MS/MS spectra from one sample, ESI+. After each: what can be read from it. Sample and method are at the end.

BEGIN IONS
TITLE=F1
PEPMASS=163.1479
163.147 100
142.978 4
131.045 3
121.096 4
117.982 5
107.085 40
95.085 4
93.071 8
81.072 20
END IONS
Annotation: Composition C12H19+; not identified further. A better scan would help confirm this. (p = 0.94). Elutes at 8.0 min.
Peak assignments: 93.071 = C7H9+ (loss of C5H10); 95.085 = C7H11+ (loss of C5H8); 107.085 = C8H11+ (loss of C4H8); 163.147 = precursor

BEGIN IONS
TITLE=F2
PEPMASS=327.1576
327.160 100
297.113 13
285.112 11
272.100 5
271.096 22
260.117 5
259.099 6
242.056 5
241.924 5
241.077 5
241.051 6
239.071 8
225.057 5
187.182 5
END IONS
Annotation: Best ion formula, uncertain: C20H23O4+. Elutes at 8.0 min.

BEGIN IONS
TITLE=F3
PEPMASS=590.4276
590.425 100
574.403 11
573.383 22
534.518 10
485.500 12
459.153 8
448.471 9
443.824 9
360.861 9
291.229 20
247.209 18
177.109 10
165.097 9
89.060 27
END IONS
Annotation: Best ion formula, uncertain: C31H60NO9+. Elutes at 8.1 min.

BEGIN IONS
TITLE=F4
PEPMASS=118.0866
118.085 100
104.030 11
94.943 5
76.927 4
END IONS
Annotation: Best ion formula, uncertain: C5H12NO2+. Elutes at 8.2 min.

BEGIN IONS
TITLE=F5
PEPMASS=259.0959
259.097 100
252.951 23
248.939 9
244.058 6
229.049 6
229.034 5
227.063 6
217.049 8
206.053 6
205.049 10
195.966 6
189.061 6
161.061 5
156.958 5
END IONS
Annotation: Best ion formula, uncertain: C15H15O4+. Elutes at 8.0 min.

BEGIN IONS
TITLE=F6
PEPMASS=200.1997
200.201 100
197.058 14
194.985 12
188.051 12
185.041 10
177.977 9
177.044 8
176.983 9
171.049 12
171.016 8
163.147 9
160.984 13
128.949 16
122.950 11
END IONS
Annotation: Best ion formula, uncertain: C12H26NO+. A better scan would help confirm this. Elutes at 8.2 min.

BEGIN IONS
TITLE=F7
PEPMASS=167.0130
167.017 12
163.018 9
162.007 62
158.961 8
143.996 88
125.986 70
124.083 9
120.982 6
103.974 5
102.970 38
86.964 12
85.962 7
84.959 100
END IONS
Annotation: Reads as inorganic or metal-containing ion. (p = 0.80). Elutes at 8.2 min.

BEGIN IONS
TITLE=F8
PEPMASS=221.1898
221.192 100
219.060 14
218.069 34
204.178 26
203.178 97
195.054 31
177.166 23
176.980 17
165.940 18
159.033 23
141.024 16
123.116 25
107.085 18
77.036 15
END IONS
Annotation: Fragments with one fitting formula: 107.085 C8H11+. No formula scored well. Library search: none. Elutes at 8.0 min.

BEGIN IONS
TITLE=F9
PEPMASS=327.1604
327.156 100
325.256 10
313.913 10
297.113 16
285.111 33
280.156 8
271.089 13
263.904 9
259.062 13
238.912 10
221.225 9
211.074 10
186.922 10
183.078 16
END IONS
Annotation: Best ion formula, uncertain: C20H23O4+. A better scan would help confirm this. Elutes at 8.6 min.

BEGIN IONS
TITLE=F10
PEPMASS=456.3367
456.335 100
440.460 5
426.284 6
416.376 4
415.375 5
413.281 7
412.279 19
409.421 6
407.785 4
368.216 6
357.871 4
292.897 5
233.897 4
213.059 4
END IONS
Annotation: Best ion formula, uncertain: C31H42N3+. Elutes at 8.5 min.

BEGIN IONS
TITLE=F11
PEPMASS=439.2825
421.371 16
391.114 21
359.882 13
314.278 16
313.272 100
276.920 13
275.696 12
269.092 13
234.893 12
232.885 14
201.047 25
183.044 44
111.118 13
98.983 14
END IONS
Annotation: Best ion formula, uncertain: C21H44O7P+. Much of the strong signal is not assigned to this ion. Elutes at 8.8 min.

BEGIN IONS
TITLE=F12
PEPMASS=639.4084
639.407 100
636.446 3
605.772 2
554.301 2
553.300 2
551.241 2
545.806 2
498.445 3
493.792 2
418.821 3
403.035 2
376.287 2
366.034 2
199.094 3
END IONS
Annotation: Composition C33H60NaO10+; not identified further. This ion alone may not settle the call. Elutes at 8.1 min.

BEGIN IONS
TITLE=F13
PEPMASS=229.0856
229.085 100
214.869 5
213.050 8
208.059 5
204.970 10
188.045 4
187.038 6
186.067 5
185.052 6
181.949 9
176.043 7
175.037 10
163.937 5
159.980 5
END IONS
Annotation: Best ion formula, uncertain: C14H13O3+. Elutes at 8.7 min.

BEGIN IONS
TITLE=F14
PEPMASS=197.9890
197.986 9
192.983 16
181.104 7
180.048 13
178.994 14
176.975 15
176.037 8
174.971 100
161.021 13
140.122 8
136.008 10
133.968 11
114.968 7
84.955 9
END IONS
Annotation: Reads as inorganic or metal-containing ion. A better scan would help confirm this. (p = 0.78). Elutes at 9.1 min.

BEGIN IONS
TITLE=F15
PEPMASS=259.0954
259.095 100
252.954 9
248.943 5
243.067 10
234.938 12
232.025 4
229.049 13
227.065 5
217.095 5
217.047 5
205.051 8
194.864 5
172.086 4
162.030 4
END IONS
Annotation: Best ion formula, uncertain: C15H15O4+. Elutes at 8.6 min.

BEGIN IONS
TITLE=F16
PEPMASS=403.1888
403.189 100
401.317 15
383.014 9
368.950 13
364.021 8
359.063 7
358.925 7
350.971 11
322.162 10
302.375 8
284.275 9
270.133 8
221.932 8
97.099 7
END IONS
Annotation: Best ion formula, uncertain: C24H28NaO4+. This ion alone may not settle the call. Elutes at 8.8 min.

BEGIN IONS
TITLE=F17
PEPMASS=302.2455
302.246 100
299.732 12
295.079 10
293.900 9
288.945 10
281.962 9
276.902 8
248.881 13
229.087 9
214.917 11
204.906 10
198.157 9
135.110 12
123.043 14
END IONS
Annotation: Composition C18H33NNaO+; not identified further. This ion alone may not settle the call. Elutes at 8.7 min.

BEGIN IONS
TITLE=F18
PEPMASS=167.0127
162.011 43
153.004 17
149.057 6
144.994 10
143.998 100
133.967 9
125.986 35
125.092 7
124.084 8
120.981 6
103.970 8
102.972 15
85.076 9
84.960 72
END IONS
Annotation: Reads as inorganic or metal-containing ion. (p = 0.80). Elutes at 8.8 min.

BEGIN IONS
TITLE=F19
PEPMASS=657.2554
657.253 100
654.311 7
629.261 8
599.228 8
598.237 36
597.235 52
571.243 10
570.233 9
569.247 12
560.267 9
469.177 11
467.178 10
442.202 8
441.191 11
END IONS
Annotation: Mass differences fit CO to 629.261, C2H4O2 to 597.235. No formula scored well. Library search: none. Elutes at 8.5 min.

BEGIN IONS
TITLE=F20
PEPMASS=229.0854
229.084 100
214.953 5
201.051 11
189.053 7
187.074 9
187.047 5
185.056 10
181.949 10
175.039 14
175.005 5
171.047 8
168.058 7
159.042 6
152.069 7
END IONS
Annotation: Composition C14H13O3+; not identified further. A better scan would help confirm this. Elutes at 8.1 min.

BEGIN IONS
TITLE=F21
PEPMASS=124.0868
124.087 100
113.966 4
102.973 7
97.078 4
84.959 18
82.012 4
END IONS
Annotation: Best ion formula, uncertain: C6H10N3+. A better scan would help confirm this. Elutes at 8.9 min.

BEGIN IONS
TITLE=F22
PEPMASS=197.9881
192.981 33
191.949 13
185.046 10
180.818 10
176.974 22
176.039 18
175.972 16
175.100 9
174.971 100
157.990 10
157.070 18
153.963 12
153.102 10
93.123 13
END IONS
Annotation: Reads as inorganic or metal-containing ion. A better scan would help confirm this. (p = 0.78). Elutes at 8.5 min.

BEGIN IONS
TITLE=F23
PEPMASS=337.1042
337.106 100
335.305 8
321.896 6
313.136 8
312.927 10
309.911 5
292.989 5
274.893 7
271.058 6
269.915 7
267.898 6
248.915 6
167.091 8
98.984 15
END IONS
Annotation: Best ion formula, uncertain: C18H18NaO5+. This ion alone may not settle the call. Elutes at 7.9 min.

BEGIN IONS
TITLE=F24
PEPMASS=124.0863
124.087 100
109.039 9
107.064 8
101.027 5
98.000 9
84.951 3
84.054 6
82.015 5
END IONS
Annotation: Composition C6H10N3+; not identified further. A better scan would help confirm this. Elutes at 8.4 min.

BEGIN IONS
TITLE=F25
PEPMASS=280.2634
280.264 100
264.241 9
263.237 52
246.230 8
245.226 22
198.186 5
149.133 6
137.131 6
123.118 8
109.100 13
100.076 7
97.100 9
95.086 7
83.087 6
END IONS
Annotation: Likely the lipid FA 18:2 amide (C18H33NO, [M+H]+). (p = 0.72). Elutes at 8.7 min.
Peak assignments: 83.087 = C6H11+; 95.086 = C7H11+; 97.100 = C7H13+; 100.076 = C5H10NO+; 109.100 = C8H13+; 123.118 = C9H15+; 137.131 = C10H17+; 149.133 = C11H17+; 198.186 = C12H24NO+ (loss of C6H10); 245.226 = C18H29+ (loss of H2O + NH3); 263.237 = C18H31O+ (loss of NH3); 280.264 = precursor

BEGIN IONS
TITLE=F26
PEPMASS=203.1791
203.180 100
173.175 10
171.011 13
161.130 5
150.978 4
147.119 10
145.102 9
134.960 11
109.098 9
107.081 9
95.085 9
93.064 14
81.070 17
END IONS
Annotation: Composition C15H23+; not identified further. Elutes at 8.0 min.

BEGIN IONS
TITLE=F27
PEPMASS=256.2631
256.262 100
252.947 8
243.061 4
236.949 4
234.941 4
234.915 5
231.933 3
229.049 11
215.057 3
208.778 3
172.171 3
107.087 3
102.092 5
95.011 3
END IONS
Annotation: Best ion formula, uncertain: C16H34NO+. A better scan would help confirm this. Elutes at 9.1 min.

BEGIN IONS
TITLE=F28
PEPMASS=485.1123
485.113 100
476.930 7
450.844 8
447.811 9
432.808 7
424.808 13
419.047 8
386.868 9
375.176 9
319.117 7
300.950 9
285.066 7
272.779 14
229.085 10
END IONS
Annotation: Composition C23H21F3N2NaO3S+; not identified further. This ion alone may not settle the call. Elutes at 9.1 min.

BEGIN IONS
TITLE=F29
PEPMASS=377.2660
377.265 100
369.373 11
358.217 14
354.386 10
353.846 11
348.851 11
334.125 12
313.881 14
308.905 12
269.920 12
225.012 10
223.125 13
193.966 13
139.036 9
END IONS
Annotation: Composition C21H38NaO4+; not identified further. This ion alone may not settle the call. Much of the strong signal is not assigned to this ion. Elutes at 8.8 min.

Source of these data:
Source: Citrus sinensis
MS platform: maXis 4G
Preparation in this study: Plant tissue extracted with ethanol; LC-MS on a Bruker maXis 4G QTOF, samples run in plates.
Sample metadata: genotype: rootstock: Sour Orange; hlb disease rating: 4; strain: Parson Brown; health: Sick; material: Budwood
Data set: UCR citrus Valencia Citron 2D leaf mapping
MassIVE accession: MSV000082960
